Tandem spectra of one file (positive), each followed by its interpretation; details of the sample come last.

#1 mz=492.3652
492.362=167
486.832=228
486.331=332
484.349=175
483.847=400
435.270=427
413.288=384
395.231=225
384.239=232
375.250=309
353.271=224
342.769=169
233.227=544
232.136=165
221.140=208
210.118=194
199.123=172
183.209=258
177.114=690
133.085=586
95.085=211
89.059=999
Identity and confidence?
Fragments with one fitting formula: 89.059 C4H9O2+. Possible markers: 89.059 (polyethylene glycol unit). Retention 6.7 min.

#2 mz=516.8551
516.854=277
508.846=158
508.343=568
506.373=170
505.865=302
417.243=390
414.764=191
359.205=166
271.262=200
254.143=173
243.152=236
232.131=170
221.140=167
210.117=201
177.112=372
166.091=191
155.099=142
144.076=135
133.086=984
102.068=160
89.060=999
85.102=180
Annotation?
Fragments with one fitting formula: 133.086 C6H13O3+, 89.060 C4H9O2+. Possible markers: 133.086 (polyethylene glycol unit), 89.060 (polyethylene glycol unit). Retention 6.7 min.

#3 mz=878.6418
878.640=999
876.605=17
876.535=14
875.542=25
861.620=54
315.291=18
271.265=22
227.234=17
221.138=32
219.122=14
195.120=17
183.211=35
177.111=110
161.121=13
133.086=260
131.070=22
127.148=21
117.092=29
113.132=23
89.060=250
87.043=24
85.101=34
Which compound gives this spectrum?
Peaks explained: 177.111 C8H17O4+, 133.086 C6H13O3+, 89.060 C4H9O2+. Ion formula probably C43H92NO16+. (p = 0.71). Retention 6.8 min.
Ranked candidates for C43H88O16 [M+NH4]+: CCCCCCCCCCCCCOCCOCCOCCOCCOCCOCCOCCOCCOCCOCCOCCOCCOCCOCCOCCO 0.36; CC(C)CCCCCCCCCCOCCOCCOCCOCCOCCOCCOCCOCCOCCOCCOCCOCCOCCOCCOCCO 0.07; not listed 0.57

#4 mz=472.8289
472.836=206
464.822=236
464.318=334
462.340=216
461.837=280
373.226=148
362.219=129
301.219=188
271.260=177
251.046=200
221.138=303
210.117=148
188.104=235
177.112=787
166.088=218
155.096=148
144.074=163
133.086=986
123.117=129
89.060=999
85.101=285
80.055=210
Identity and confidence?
Fragments with one fitting formula: 133.086 C6H13O3+, 89.060 C4H9O2+, 85.101 C6H13+. Possible markers: 133.086 (polyethylene glycol unit), 89.060 (polyethylene glycol unit). Retention 6.8 min.

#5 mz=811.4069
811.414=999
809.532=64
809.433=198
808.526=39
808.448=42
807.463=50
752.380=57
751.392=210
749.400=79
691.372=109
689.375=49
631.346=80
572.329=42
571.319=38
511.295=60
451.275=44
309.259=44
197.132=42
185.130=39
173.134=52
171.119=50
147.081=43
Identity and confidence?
Neutral losses: C6H12O6 to 631.346. Ion formula probably C39H64NaO16+. Retention 6.7 min.

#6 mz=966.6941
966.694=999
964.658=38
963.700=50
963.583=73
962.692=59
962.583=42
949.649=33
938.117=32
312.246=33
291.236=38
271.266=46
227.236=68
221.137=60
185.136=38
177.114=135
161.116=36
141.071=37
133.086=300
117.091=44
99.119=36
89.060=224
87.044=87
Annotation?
Composition C47H100NO18+; not identified further. A better scan would help confirm this. Retention 6.8 min.

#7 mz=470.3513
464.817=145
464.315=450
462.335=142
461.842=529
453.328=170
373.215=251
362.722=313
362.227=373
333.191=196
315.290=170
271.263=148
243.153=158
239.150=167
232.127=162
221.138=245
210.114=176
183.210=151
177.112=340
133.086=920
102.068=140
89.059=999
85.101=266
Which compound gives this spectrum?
Fragments with one fitting formula: 85.101 C6H13+. Retention 6.8 min.

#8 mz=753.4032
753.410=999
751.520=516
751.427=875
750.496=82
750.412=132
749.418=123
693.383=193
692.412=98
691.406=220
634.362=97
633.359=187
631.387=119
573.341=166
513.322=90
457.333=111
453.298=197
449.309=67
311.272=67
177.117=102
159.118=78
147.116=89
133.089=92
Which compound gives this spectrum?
Neutral losses: C2H4O2 to 693.383, C6H12O6 to 573.341. Retention 6.7 min.

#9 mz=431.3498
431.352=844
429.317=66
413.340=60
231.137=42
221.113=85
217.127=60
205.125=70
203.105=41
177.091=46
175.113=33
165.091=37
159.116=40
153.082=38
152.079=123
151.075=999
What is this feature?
Likely formula C28H46O3 ([M+H]+, ion C28H47O3+). A better scan would help confirm this. (p = 0.79). Retention 6.7 min.
Ranked candidates for C28H46O3 [M+H]+: Cc1c(O)cc2c(c1C)OC(C)(C(=O)CCC(C)CCCC(C)CCCC(C)C)CC2 (in silico) 0.07; Cc1c(O)cc2c(c1C)OC(C)(CCCC(C)CCCC(C)CCCC(C)C)CC2=O 0.04; not listed 0.89

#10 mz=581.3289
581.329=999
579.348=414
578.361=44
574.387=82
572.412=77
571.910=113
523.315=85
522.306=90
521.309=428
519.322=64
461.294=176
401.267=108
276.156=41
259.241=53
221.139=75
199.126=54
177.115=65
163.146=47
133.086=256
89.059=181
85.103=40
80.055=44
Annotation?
Neutral losses: C2H4O2 to 521.309, C6H12O6 to 401.267. Fragments with one fitting formula: 133.086 C6H13O3+, 89.059 C4H9O2+. Possible markers: 133.086 (polyethylene glycol unit), 89.059 (polyethylene glycol unit). Retention 6.7 min.

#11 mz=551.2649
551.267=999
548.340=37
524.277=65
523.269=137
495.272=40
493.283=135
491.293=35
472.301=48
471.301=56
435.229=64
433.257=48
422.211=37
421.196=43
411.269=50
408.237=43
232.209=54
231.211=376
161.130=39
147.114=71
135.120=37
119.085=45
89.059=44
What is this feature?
Fragments with one fitting formula: 119.085 C9H11+, 89.059 C4H9O2+. Retention 6.7 min.

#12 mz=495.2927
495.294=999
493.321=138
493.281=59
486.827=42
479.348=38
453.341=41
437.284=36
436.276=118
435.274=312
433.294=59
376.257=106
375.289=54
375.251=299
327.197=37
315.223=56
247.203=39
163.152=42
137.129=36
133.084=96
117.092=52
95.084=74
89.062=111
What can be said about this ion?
Peaks explained: 433.294 C24H42NaO5+, 375.289 C24H39O3+, 375.251 C21H36NaO4+, 247.203 C15H28NaO+, 117.092 C6H13O2+. Ion formula probably C25H44NaO8+. Retention 6.7 min.

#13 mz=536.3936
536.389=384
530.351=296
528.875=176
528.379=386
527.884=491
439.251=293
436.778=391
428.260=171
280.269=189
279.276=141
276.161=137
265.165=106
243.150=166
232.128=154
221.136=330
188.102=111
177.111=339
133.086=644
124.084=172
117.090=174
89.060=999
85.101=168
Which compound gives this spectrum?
Main product ions: 276.161 C16H22NO3+, 265.165 C12H25O6+, 85.101 C6H13+. Ion formula probably C31H54NO6+. Some main peaks are unassigned, so the spectrum may be mixed. Retention 6.7 min.

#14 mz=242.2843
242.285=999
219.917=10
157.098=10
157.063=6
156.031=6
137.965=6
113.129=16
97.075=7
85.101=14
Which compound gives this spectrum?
Composition C16H36N+; not identified further. Retention 6.7 min.

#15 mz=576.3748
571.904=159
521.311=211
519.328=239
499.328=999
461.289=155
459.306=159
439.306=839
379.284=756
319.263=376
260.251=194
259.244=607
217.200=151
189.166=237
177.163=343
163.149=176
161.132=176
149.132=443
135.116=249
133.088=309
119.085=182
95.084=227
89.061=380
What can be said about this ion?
Ion formula probably C29H54NO10+. (p = 0.63). Retention 6.7 min.

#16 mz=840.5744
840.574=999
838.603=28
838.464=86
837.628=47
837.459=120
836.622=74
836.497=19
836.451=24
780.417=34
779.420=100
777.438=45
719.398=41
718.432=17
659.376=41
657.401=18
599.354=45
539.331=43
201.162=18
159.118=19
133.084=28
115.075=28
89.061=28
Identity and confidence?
Ion formula probably C44H84NNaO10P+. This ion alone may not settle the call. Retention 6.8 min.

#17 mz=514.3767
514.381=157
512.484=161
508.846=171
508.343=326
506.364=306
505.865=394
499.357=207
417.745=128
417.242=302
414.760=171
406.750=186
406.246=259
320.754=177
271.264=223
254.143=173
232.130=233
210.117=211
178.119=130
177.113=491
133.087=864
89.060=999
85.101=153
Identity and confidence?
Fragments with one fitting formula: 89.060 C4H9O2+, 85.101 C6H13+. Possible markers: 89.060 (polyethylene glycol unit). Retention 6.7 min.

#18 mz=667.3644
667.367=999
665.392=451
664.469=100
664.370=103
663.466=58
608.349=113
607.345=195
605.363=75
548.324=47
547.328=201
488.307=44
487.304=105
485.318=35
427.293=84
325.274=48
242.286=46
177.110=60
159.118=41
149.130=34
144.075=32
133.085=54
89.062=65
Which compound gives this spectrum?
Neutral losses: C2H4O2 to 607.345. Retention 6.7 min.

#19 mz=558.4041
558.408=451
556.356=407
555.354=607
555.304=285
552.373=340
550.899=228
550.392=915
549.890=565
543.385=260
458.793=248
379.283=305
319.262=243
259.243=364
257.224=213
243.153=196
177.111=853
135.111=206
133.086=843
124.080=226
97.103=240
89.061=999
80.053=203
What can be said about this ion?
Fragments with one fitting formula: 133.086 C6H13O3+. Possible markers: 133.086 (polyethylene glycol unit). Retention 6.7 min.

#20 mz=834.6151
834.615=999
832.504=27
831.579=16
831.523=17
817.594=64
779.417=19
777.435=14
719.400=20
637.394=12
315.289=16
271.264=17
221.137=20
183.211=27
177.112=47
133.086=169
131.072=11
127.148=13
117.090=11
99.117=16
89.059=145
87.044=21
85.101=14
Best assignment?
Ion formula probably C41H88NO15+. (p = 0.68). Retention 6.8 min.
Ranked candidates for C41H84O15 [M+NH4]+: CCCCCCCCCCCCCOCCOCCOCCOCCOCCOCCOCCOCCOCCOCCOCCOCCOCCOCCO 0.32; CC(C)CCCCCCCCCCOCCOCCOCCOCCOCCOCCOCCOCCOCCOCCOCCOCCOCCOCCO 0.05; not listed 0.63

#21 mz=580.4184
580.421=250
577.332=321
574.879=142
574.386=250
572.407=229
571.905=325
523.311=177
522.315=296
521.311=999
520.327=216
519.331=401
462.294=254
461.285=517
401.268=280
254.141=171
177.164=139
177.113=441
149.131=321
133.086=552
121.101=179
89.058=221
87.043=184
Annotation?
Fragments with one fitting formula: 133.086 C6H13O3+, 121.101 C9H13+. Possible markers: 133.086 (polyethylene glycol unit). Retention 6.7 min.

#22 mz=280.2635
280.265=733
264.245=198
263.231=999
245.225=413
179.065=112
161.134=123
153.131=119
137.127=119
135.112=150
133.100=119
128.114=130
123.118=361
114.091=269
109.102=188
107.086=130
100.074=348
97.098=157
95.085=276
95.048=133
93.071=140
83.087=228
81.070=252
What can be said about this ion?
Ion formula probably C18H34NO+. Retention 6.7 min.

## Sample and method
Organism or sample type: Homo sapiens
Acquired on: maXis
Study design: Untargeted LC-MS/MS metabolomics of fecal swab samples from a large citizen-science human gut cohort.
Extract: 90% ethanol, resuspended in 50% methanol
Material: feces
Data set: AmericanGut3K dataset
